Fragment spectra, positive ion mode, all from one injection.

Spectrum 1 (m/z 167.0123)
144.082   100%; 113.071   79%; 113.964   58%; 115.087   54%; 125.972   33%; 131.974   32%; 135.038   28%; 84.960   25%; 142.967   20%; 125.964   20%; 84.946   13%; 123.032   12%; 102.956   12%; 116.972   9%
Likely inorganic or metal-containing ion. A better scan would help confirm this. Observed at 7.6 min.

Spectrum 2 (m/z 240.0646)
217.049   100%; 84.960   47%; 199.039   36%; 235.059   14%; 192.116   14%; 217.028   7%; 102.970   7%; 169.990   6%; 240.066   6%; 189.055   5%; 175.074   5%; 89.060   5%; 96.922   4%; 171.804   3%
Likely calcium adduct ion: CaC8H14N3O3+. Observed at 7.6 min.

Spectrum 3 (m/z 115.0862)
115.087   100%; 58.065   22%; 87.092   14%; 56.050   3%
C5H11N2O+; most likely C5H10N2O as [M+H]+. No structure assigned. Observed at 7.6 min.
Chance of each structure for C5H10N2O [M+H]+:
  1,3-Dimethyl-2-imidazolidinone, CN1CCN(C)C1=O 0.34
  1-methylpiperazin-2-one, CN1CCNCC1=O 0.07
  not listed 0.59

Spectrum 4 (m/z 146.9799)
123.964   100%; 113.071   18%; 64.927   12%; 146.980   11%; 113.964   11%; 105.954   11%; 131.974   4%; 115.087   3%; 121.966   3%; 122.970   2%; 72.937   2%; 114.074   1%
Likely inorganic or metal-containing ion. Observed at 7.6 min.

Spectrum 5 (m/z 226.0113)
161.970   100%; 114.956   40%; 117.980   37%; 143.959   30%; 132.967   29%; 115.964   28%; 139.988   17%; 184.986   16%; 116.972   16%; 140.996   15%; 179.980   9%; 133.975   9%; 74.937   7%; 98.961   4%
Likely inorganic or metal-containing ion. Observed at 7.6 min.

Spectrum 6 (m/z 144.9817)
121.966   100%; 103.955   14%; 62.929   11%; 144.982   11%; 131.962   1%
Likely inorganic or metal-containing ion. Observed at 7.6 min.

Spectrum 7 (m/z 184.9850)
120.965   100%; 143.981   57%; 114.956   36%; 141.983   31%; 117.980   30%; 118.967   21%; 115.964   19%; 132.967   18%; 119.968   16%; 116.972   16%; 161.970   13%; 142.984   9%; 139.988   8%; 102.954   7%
Likely inorganic or metal-containing ion. Observed at 7.7 min.

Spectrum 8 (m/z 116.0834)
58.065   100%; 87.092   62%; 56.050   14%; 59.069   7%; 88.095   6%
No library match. No formula scored well. Fragments with one fitting formula: 58.065 C3H8N+, 56.050 C3H6N+. Observed at 7.7 min.

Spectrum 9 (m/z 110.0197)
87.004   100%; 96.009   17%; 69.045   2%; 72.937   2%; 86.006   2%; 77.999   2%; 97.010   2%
Likely magnesium adduct ion: MgC2H4N3O+. Observed at 7.7 min.

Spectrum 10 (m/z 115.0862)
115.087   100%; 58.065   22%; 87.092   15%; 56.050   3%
C5H11N2O+; most likely C5H10N2O as [M+H]+. No structure assigned. Observed at 7.7 min.
Chance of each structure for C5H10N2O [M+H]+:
  1,3-Dimethyl-2-imidazolidinone, CN1CCN(C)C1=O 0.34
  1-methylpiperazin-2-one, CN1CCNCC1=O 0.07
  not listed 0.59

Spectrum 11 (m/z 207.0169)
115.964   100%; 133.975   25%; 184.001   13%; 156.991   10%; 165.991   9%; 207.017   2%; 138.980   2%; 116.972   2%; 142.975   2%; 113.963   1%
Likely inorganic or metal-containing ion. Observed at 7.7 min.

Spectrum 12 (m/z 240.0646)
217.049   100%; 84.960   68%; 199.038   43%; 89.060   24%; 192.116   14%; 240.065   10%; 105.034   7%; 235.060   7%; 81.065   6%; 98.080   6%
Likely calcium adduct ion: CaC8H14N3O3+. Observed at 7.7 min.

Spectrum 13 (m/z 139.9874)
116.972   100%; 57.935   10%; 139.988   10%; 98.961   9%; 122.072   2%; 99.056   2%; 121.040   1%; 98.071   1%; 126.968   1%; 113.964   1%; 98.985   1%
Likely inorganic or metal-containing ion. A better scan would help confirm this. Observed at 7.7 min.

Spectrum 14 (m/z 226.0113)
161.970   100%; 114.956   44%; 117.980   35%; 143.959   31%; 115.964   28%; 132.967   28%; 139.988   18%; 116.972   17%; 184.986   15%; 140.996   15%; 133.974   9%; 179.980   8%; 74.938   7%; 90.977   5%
Likely inorganic or metal-containing ion. Observed at 7.8 min.

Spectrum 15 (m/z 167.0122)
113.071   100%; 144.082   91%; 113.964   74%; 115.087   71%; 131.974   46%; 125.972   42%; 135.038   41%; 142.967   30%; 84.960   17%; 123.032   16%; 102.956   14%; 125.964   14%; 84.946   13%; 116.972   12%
Likely inorganic or metal-containing ion. A better scan would help confirm this. Observed at 7.8 min.

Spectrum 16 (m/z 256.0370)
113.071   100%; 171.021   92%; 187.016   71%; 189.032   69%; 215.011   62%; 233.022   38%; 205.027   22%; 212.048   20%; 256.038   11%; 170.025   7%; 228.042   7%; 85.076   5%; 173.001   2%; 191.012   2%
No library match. No formula scored well. Mass differences fit CO2 to 212.048. Fragments with one fitting formula: 113.071 C5H9N2O+. Observed at 7.8 min.

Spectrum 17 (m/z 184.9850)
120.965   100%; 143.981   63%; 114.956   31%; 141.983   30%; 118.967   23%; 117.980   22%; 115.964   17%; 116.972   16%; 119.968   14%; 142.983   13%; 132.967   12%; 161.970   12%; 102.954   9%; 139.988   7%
Likely inorganic or metal-containing ion. Observed at 7.8 min.

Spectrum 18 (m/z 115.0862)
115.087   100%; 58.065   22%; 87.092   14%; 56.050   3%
C5H11N2O+; most likely C5H10N2O as [M+H]+. No structure assigned. Observed at 7.8 min.
Chance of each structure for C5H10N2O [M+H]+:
  1,3-Dimethyl-2-imidazolidinone, CN1CCN(C)C1=O 0.34
  1-methylpiperazin-2-one, CN1CCNCC1=O 0.07
  not listed 0.59

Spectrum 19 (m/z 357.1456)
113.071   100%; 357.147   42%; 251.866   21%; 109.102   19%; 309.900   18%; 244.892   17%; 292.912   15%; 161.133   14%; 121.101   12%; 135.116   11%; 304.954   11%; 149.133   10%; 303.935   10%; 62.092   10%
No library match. No formula scored well. Fragments with one fitting formula: 161.133 C12H17+, 113.071 C5H9N2O+, 109.102 C8H13+. Observed at 7.8 min.

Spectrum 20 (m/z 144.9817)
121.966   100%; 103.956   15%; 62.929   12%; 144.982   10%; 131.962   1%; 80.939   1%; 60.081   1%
Likely inorganic or metal-containing ion. Observed at 7.9 min.

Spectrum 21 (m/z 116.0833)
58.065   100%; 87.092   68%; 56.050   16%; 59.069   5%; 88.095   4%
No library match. No formula scored well. Fragments with one fitting formula: 58.065 C3H8N+, 56.050 C3H6N+. Observed at 7.9 min.

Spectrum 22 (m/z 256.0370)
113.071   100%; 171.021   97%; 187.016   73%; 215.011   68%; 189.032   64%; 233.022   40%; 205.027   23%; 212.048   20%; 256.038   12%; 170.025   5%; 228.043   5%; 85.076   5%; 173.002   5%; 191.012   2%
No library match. No formula scored well. Mass differences fit CO2 to 212.048. Fragments with one fitting formula: 113.071 C5H9N2O+. Observed at 7.9 min.

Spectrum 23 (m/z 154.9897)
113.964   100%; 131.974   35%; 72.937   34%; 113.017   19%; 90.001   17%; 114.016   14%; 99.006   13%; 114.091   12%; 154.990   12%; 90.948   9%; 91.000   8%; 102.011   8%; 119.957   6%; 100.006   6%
Likely iron adduct ion: FeC4H7N2O+. Observed at 7.9 min.

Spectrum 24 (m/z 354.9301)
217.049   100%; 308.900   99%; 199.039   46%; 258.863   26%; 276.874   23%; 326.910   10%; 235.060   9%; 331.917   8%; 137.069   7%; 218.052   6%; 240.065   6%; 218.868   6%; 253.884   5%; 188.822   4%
Likely inorganic or metal-containing ion. A better scan would help confirm this. Observed at 7.9 min.

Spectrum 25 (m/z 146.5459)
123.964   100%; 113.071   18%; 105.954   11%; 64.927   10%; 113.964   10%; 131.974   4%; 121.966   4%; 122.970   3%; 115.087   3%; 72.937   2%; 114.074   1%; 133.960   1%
Likely inorganic or metal-containing ion. Observed at 7.9 min.

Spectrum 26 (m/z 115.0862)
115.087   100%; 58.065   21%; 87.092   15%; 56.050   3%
C5H11N2O+; most likely C5H10N2O as [M+H]+. No structure assigned. Observed at 7.9 min.
Chance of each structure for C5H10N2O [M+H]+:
  1,3-Dimethyl-2-imidazolidinone, CN1CCN(C)C1=O 0.34
  1-methylpiperazin-2-one, CN1CCNCC1=O 0.07
  not listed 0.59

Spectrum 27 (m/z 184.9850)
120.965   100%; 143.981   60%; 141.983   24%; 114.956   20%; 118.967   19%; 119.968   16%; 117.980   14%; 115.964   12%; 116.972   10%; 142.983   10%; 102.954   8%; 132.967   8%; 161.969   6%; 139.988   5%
Likely inorganic or metal-containing ion. Observed at 7.9 min.

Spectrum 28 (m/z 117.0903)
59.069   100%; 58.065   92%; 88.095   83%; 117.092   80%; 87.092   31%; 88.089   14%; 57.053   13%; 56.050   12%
Best ion formula, uncertain: C6H13O2+. Possibly formed in the source. Observed at 7.9 min.

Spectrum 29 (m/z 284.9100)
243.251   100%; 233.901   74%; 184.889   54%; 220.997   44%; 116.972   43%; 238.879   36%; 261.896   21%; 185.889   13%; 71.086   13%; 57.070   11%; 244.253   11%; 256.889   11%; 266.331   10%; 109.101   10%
Likely inorganic or metal-containing ion. Observed at 7.9 min.

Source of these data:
Source: Panthera leo
Acquired on: Q Exactive
Run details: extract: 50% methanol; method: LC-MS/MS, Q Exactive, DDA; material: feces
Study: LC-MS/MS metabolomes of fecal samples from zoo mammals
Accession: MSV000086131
